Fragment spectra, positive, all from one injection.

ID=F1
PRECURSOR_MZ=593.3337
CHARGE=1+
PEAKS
124.0760 47 (C7H10NO+)
136.1123 301 (C9H14N+)
168.0662 55 (C8H10NO3+)
180.1022 999 (C10H14NO2+)
259.1808 177 (C16H23N2O+)
299.1747 181 (C18H23N2O2+)
300.1826 49
301.1548 67 (C17H21N2O3+)
303.1700 70 (C17H23N2O3+)
347.1608 269 (C18H23N2O5+)
-> [M+H]+ of C33H44N4O6; best candidate, uncertain: Urobilinogen, CCC1=C(C)C(Cc2[nH]c(Cc3[nH]c(CC4NC(=O)C(C)=C4CC)c(C)c3CCC(=O)O)c(CCC(=O)O)c2C)NC1=O. Class: Tetrapyrroles and derivatives. (p = 0.61). Eluted at 302 s.
Chance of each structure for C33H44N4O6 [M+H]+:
  Urobilinogen, CCC1=C(C)C(Cc2[nH]c(Cc3[nH]c(CC4NC(=O)C(C)=C4CC)c(C)c3CCC(=O)O)c(CCC(=O)O)c2C)NC1=O: 0.61
  CCC1=C(C)C(Cc2[nH]c(Cc3[nH]c(CC4NC(=O)C(CC)=C4C)c(C)c3CCC(=O)O)c(CCC(=O)O)c2C)NC1=O: 0.08
  none of these: 0.31

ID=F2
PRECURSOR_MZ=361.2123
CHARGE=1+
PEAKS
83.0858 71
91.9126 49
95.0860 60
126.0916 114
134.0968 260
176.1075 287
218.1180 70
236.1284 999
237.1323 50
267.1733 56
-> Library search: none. Ranked ion formulas (unconfirmed): C20H29N2O4+ 0.85. Top candidate: [M+H]+ of C20H28N2O4. Assuming C20H29N2O4+: assigned ions: 236.1284 C13H18NO3+, 218.1180 C13H16NO2+, 176.1075 C11H14NO+, 134.0968 C9H12N+, 126.0916 C7H12NO+, 95.0860 C7H11+, 83.0858 C6H11+. Eluted at 295 s.

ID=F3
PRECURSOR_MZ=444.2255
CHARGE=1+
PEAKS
95.0855 178 (C7H11+)
107.0860 195 (C8H11+)
109.1012 187 (C8H13+)
148.0733 239 (C7H11NNaO+)
202.0841 850 (C10H13NNaO2+)
315.1663 431
327.1681 198 (C17H24N2NaO3+)
399.2888 394
427.2840 499
444.2271 999 (C25H31N3NaO3+ (precursor))
-> Best ion formula, uncertain: C25H31N3NaO3+. A better scan would help confirm this. (p = 0.87). Eluted at 293 s.

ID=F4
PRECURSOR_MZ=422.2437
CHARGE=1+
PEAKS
95.0860 35
105.0704 29
109.1014 32
130.0653 999 (C9H8N+)
168.1021 276 (C9H14NO2+)
180.1024 179 (C10H14NO2+)
293.1862 163 (C16H25N2O3+)
299.1395 48 (C17H19N2O3+)
351.2313 31
405.2657 38
-> C25H32N3O3+; most likely C25H31N3O3 as [M+H]+. No structure assigned. (p = 0.87). Eluted at 293 s.

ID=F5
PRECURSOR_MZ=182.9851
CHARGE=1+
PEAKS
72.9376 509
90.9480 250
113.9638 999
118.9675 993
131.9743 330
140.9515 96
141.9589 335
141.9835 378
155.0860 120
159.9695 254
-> Likely inorganic or metal-containing ion. (p = 0.80). Eluted at 297 s.

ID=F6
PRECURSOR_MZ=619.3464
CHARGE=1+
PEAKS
148.0734 222 (C7H11NNaO+)
184.0735 27
202.0840 879 (C10H13NNaO2+)
203.0874 57
315.1677 999
316.1713 94
327.1680 211
328.1711 21
619.3471 25 (C33H48N4NaO6+ (precursor))
-> Likely Stercobilinogen, CCC1C(=O)NC(Cc2[nH]c(Cc3[nH]c(CC4NC(=O)C(C)C4CC)c(C)c3CCC(=O)O)c(CCC(=O)O)c2C)C1C (C33H48N4O6, [M+Na]+). (p = 0.77). Eluted at 308 s.
Chance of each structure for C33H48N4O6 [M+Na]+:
  Stercobilinogen, CCC1C(=O)NC(Cc2[nH]c(Cc3[nH]c(CC4NC(=O)C(C)C4CC)c(C)c3CCC(=O)O)c(CCC(=O)O)c2C)C1C: 0.77
  none of these: 0.23

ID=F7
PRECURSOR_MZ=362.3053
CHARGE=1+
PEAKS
58.0659 196 (C3H8N+)
74.0033 26
83.0149 28
90.9773 33
91.0544 455 (C7H7+)
138.0646 29
228.8444 31
270.2429 229 (C16H32NO2+ (loss of C7H8))
362.3058 999 (C23H40NO2+ (precursor))
-> Likely C[N+](C)(CCCCCCCCCCCCCC(=O)O)Cc1ccccc1 or a close isomer (C23H40NO2, [M]+). Class: Benzene and substituted derivatives. (p = 0.76). Eluted at 300 s.
Chance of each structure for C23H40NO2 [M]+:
  C[N+](C)(CCCCCCCCCCCCCC(=O)O)Cc1ccccc1: 0.76
  none of these: 0.24

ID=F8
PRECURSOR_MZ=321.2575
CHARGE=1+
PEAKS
81.0701 63 (C6H9+)
95.0856 65 (C7H11+)
105.0701 57 (C8H9+)
145.1013 62 (C11H13+)
159.1171 117 (C12H15+)
173.1328 70 (C13H17+)
211.1485 99 (C16H19+)
225.1643 53 (C17H21+ (loss of C7H12))
265.1953 89 (C20H25+ (loss of C4H8))
321.2581 999 (C24H33+ (precursor))
-> Best ion formula, uncertain: C24H33+. A better scan would help confirm this. (p = 0.85). Eluted at 306 s.
Chance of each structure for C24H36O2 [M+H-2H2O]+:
  CC12CCC(O)CC1=CC(O)C1C2CCC2(C)C(C3=CCCC3)CCC12: 0.26
  CC#CC(C)(O)C1CCC2C3CC=C4CC(O)CCC4(C)C3CCC21C: 0.05
  CC12CCC(C3=CCCC3)CC1=CC(O)C1C2CCC2(C)C(O)CCC12: 0.05
  C=CCC1(O)CC2C3CC=C4CC(O)CCC4(C)C3CCC2(C)C1=CC: 0.03
  none of these: 0.61

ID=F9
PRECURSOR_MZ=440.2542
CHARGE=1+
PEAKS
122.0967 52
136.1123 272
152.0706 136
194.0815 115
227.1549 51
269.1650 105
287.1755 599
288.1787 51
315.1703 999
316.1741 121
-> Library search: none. Ranked ion formulas (unconfirmed): C25H34N3O4+ 0.75. Top candidate: [M+H]+ of C25H33N3O4. Assuming C25H34N3O4+: fragments: 315.1703 C18H23N2O3+, 287.1755 C17H23N2O2+, 269.1650 C17H21N2O+, 227.1549 C15H19N2+, 194.0815 C10H12NO3+, 152.0706 C8H10NO2+, 136.1123 C9H14N+, 122.0967 C8H12N+. Eluted at 305 s.

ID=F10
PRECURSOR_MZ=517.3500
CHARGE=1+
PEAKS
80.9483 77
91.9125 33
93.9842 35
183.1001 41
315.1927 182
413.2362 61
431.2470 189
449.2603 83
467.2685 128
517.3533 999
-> Best ion formula, uncertain: C29H50NaO6+. A better scan would help confirm this. Eluted at 312 s.

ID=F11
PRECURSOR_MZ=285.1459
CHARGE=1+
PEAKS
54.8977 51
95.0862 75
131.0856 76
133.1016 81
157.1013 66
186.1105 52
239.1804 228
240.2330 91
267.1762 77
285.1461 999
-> Ion formula C16H22NaO3+; adduct and structure open. Another ion of the same compound would help confirm this. Eluted at 299 s.

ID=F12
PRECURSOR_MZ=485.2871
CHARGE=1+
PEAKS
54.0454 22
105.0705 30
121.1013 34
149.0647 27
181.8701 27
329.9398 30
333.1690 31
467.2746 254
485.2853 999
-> Ion formula C27H42NaO6+; adduct and structure open. A better scan would help confirm this. Eluted at 296 s.

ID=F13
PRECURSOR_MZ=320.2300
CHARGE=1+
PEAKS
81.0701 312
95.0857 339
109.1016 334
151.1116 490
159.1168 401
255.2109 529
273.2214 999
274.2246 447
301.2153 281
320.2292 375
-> C20H31O3+; most likely C20H30O3 as [M+H]+. No structure assigned. What was isolated is the M+1 isotope of that ion. (p = 0.79). Eluted at 305 s.

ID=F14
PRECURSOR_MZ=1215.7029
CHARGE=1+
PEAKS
148.0734 184 (C7H11NNaO+)
202.0840 819
203.0874 36
315.1677 999
316.1714 70
327.1682 197
619.3477 93
-> Best ion formula, uncertain: C66H96N8NaO12+. Class: Tetrapyrroles and derivatives. (p = 0.88). Eluted at 310 s.
Chance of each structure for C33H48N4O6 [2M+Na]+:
  Stercobilinogen, CCC1C(=O)NC(Cc2[nH]c(Cc3[nH]c(CC4NC(=O)C(C)C4CC)c(C)c3CCC(=O)O)c(CCC(=O)O)c2C)C1C: 0.30
  none of these: 0.70

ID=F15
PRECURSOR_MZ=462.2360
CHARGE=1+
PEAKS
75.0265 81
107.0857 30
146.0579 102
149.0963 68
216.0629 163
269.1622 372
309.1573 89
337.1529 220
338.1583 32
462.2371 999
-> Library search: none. No confident formula. By mass alone: 149.0963 C10H13O+, 107.0857 C8H11+. Eluted at 305 s.

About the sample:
Species: Rattus norvegicus
Acquired on: Q Exactive
Preparation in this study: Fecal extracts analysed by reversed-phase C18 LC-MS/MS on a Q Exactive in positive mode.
Treatment: prebiotic diet
Material: feces
Setting: chronic disruption of rhythms
Project: ONR Primary - Rat - fecal
Repository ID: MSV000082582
